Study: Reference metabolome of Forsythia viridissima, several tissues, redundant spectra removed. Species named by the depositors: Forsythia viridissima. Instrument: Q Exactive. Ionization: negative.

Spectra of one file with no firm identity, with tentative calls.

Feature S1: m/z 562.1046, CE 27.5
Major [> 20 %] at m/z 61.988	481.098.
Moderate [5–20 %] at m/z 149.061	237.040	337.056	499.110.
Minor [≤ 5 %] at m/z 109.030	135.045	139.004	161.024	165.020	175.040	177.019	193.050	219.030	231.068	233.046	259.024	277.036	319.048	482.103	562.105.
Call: No annotation.

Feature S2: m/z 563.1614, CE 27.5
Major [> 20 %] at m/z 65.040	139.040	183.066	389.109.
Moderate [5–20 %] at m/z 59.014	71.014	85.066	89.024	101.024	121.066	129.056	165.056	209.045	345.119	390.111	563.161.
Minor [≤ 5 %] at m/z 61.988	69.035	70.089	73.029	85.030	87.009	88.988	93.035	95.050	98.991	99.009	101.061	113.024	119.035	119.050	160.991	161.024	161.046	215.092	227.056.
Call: Ion formula probably C23H31O16-. (p = 0.80)

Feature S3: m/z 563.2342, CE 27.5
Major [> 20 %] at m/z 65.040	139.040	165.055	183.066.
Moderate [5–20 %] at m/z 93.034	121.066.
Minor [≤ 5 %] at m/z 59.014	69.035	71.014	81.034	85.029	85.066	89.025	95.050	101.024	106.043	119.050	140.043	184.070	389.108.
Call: Small ions: 139.040 C7H7O3-, 121.066 C8H9O-, 65.040 C5H5-.

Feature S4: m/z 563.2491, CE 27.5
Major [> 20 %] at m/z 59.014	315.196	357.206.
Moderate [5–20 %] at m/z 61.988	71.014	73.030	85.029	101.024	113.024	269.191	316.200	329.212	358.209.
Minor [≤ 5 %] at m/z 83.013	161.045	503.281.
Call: Ion formula probably C29H39O11-.

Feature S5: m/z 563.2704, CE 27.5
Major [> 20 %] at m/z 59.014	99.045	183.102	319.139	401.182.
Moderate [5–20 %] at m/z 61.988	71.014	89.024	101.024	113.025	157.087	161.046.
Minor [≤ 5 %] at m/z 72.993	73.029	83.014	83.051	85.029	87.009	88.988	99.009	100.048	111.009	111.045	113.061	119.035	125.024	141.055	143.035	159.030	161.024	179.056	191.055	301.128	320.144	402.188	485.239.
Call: Ion formula probably C26H43O13-. (p = 0.77)

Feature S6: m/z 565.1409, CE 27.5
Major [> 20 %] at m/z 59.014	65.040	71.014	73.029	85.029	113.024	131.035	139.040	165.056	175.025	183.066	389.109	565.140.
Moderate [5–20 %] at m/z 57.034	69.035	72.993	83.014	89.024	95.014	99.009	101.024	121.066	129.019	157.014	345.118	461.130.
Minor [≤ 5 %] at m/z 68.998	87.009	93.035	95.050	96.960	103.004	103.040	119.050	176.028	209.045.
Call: Ion formula probably C22H29O17-. (p = 0.89)

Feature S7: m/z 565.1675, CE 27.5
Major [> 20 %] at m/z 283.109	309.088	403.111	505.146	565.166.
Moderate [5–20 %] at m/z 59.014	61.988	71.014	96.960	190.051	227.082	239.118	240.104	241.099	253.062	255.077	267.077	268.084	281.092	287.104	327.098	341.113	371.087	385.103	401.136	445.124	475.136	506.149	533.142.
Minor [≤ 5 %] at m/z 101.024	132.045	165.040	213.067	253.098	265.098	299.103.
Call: Mass differences fit CH4O to 533.142, C2H4O2 to 505.146, C6H12O6 to 385.103. Small ions: 71.014 C3H3O2-, 59.014 C2H3O2-.

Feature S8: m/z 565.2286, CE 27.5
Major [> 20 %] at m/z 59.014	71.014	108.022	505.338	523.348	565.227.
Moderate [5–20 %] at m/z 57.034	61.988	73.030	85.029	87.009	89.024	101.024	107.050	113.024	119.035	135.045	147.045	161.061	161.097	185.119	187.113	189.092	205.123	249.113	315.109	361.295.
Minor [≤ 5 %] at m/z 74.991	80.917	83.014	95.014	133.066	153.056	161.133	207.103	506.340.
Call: Ion formula probably C28H37O12-. (p = 0.86)
